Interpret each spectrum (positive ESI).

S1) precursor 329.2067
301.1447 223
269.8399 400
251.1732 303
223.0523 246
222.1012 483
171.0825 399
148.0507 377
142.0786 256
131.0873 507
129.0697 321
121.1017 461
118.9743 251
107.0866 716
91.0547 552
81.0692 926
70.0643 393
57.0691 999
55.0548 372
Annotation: By mass alone: 129.0697 C10H9+, 121.1017 C9H13+, 91.0547 C7H7+, 81.0692 C6H9+, 70.0643 C4H8N+, 57.0691 C4H9+, 55.0548 C4H7+. No formula scored well. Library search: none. Observed at 6.0 min.

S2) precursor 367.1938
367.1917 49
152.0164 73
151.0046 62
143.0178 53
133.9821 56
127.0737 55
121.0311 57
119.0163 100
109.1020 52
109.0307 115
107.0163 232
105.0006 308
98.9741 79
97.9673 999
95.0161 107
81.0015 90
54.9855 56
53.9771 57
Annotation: By mass alone: 109.1020 C8H13+. Tentative formulas, best first: C20H31O4S+ 0.20. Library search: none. Observed at 6.4 min.

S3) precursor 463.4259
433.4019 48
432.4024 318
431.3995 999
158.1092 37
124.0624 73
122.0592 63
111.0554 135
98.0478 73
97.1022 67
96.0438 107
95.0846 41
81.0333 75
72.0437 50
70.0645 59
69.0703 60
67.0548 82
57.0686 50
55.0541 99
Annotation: Mass differences fit CH4O to 431.3995. By mass alone: 111.0554 C5H7N2O+, 72.0437 C3H6NO+, 70.0645 C4H8N+, 69.0703 C5H9+, 67.0548 C5H7+, 55.0541 C4H7+. No formula scored well. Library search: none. Observed at 6.8 min.

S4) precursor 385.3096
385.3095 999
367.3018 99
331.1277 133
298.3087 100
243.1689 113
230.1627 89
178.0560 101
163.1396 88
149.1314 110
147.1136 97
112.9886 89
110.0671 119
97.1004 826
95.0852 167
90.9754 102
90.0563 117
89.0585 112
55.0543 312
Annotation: Best ion formula, uncertain: C26H41O2+. Observed at 7.0 min.

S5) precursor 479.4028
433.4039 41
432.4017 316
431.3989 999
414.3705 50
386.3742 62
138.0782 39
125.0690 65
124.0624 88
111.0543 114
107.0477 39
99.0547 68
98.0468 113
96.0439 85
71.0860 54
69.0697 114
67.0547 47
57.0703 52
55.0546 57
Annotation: Mass differences fit CH4S to 431.3989. By mass alone: 99.0547 C4H7N2O+, 71.0860 C5H11+, 69.0697 C5H9+, 57.0703 C4H9+, 55.0546 C4H7+. No formula scored well. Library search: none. Observed at 7.1 min.

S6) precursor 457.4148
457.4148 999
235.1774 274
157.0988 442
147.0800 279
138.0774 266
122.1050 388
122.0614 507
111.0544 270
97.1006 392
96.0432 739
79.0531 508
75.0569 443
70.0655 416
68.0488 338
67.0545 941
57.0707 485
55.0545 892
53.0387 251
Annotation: By mass alone: 111.0544 C5H7N2O+, 97.1006 C7H13+, 70.0655 C4H8N+, 68.0488 C4H6N+, 67.0545 C5H7+, 57.0707 C4H9+, 55.0545 C4H7+, 53.0387 C4H5+. No formula scored well. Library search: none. Observed at 7.2 min.

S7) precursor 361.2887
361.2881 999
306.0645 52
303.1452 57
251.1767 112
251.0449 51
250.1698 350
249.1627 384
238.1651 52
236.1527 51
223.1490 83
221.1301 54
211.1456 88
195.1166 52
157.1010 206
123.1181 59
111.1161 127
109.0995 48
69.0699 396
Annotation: By mass alone: 157.1010 C12H13+, 111.1161 C8H15+, 69.0699 C5H9+. No formula scored well. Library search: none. Observed at 7.2 min.

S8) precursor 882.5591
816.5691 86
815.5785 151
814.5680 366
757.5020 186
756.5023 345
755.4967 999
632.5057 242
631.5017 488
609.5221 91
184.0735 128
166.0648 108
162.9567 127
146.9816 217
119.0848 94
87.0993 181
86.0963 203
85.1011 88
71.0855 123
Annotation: By mass alone: 119.0848 C9H11+, 86.0963 C5H12N+, 85.1011 C6H13+, 71.0855 C5H11+. No formula scored well. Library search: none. Observed at 7.2 min.

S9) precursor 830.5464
830.5447 999 C46H82KNO7P+ precursor
806.5121 21
773.5422 37
773.4808 43
772.4733 199
771.5237 30
771.4694 183 C43H73KO7P+ (C3H9N lost)
769.5023 18
636.2383 16
451.4138 32 C29H55O3+
406.1541 46
361.2467 15
185.0790 21
184.0731 61
162.9565 24 C2H5KO4P+
103.0748 23 C5H11O2+
86.0960 20 C5H12N+
57.0693 49 C4H9+
Annotation: Best ion formula, uncertain: C46H82KNO7P+. Confidence 0.57. Observed at 7.2 min.

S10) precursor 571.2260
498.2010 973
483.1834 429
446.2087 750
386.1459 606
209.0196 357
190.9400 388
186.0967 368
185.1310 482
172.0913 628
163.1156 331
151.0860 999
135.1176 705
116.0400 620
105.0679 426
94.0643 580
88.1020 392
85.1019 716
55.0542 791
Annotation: By mass alone: 135.1176 C10H15+, 94.0643 C6H8N+, 85.1019 C6H13+, 55.0542 C4H7+. No formula scored well. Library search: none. Observed at 7.4 min.

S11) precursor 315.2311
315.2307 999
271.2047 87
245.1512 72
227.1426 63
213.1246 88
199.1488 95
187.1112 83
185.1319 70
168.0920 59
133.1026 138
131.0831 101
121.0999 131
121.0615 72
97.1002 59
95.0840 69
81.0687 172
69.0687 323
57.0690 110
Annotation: Ion formula C21H31O2+; adduct and structure open. A better scan would help confirm this. Observed at 7.4 min.

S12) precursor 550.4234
550.4219 94 C29H61NO6P+ precursor
532.4084 91
508.3849 56
507.3806 337 C27H56O6P+ (C2H5N lost)
391.3965 82
173.0198 394
155.0103 109 C3H8O5P+
125.1322 103 C9H17+
111.1155 53
98.9827 182
97.1007 90 C7H13+
95.0846 47 C7H11+
83.0848 158 C6H11+
75.0429 109
69.0697 101 C5H9+
63.0631 48
62.0600 999 C2H8NO+
57.0692 56 C4H9+
Annotation: Tentatively the lipid LPE O-24:1 (C29H60NO6P, [M+H]+). Confidence 0.52. Observed at 7.5 min.

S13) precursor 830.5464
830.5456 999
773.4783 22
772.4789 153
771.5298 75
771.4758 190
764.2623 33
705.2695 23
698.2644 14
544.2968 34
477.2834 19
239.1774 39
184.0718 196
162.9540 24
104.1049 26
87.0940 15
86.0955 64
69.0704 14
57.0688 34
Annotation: Mass differences fit C3H9N to 771.4758. By mass alone: 86.0955 C5H12N+, 69.0704 C5H9+. No formula scored well. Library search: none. Observed at 7.5 min.

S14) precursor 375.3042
250.1703 78
235.1452 208
223.1472 145 C17H19+
222.1380 90
209.1313 111 C16H17+
208.1250 161 C16H16+•
207.1169 121 C16H15+
195.1150 82
183.1161 73 C14H15+
169.1018 83 C13H13+
157.0996 174
143.0857 73 C11H11+
95.0852 124 C7H11+
83.0855 243 C6H11+
81.0702 180 C6H9+
69.0698 999 C5H9+
57.0700 257 C4H9+
55.0543 314 C4H7+
Annotation: Ion formula C28H39+; adduct and structure open. A better scan would help confirm this. Confidence 0.97. Observed at 7.8 min.

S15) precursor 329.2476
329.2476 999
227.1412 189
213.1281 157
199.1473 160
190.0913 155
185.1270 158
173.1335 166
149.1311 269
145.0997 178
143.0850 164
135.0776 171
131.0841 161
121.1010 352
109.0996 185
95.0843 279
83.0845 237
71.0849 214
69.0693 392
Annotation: Ion formula C22H33O2+; adduct and structure open. Observed at 8.0 min.

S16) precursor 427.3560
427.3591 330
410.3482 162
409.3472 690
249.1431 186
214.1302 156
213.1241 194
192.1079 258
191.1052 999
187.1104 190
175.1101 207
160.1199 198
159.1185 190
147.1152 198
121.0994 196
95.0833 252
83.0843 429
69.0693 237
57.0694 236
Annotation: Best ion formula, uncertain: C29H47O2+. Observed at 8.1 min.

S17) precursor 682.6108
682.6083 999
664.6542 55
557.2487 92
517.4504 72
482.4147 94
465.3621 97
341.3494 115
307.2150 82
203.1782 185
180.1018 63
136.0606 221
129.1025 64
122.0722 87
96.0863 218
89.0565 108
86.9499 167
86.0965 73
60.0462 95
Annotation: By mass alone: 129.1025 C6H13N2O+, 86.0965 C5H12N+. No formula scored well. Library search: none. Observed at 8.1 min.

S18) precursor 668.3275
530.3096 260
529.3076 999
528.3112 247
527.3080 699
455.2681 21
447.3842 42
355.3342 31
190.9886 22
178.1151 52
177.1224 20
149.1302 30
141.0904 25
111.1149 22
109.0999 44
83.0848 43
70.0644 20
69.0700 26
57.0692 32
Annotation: Mass differences fit C2H8NO4P to 527.3080. Tentative formulas, best first: C33H50NO13+ 0.41. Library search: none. Observed at 8.2 min.

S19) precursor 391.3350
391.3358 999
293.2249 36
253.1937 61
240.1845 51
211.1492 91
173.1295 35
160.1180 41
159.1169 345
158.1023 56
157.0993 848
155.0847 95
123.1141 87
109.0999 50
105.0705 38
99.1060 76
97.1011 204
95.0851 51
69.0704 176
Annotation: By mass alone: 159.1169 C12H15+, 155.0847 C12H11+, 97.1011 C7H13+, 95.0851 C7H11+, 69.0704 C5H9+. No formula scored well. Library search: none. Observed at 8.2 min.

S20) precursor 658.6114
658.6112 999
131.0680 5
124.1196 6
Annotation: Ion formula C41H81NNaO3+; adduct and structure open. This ion alone may not settle the call. Observed at 10.1 min.

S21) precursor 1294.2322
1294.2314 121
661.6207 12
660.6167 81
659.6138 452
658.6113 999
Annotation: Best ion formula, uncertain: C82H162N2NaO6+. Some main peaks are unassigned, so the spectrum may be mixed. Observed at 10.3 min.

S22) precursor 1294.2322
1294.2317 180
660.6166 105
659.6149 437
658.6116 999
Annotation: Best ion formula, uncertain: C82H162N2NaO6+. Some main peaks are unassigned, so the spectrum may be mixed. Observed at 10.8 min.

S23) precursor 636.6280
297.2979 36
296.2952 44 C19H38NO+
283.2624 34
279.2870 254
278.2846 999 C19H36N+
266.2838 214 C18H36N+
266.2534 48
265.2715 33
264.2683 315 C18H34N+
97.1003 35
83.0846 45 C6H11+
81.0683 43
71.0847 55 C5H11+
69.0703 38
67.0414 35
60.0440 109 C2H6NO+
57.0704 85 C4H9+
56.0492 33
Annotation: Likely the lipid Cer 41:1;O2 (C41H81NO3, [M+H]+). Confidence 0.83. Observed at 11.2 min.

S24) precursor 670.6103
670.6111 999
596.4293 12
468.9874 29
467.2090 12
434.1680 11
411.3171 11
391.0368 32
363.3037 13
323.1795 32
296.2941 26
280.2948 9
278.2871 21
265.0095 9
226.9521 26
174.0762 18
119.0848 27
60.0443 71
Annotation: By mass alone: 119.0848 C9H11+, 60.0443 C2H6NO+. No formula scored well. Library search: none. Observed at 11.2 min.

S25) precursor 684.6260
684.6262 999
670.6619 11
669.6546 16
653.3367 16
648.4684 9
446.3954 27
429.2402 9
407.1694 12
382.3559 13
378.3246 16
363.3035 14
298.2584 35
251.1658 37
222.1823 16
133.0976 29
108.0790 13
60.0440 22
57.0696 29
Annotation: By mass alone: 60.0440 C2H6NO+, 57.0696 C4H9+. No formula scored well. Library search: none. Observed at 11.5 min.

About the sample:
Sample origin: Tunicata
Mass spectrometer: 6545 Q-TOF LC/MS
Preparation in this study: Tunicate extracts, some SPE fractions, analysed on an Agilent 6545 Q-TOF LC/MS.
Material: tunicate
Method: Agilent 6545 Q-TOF LC/MS
Title: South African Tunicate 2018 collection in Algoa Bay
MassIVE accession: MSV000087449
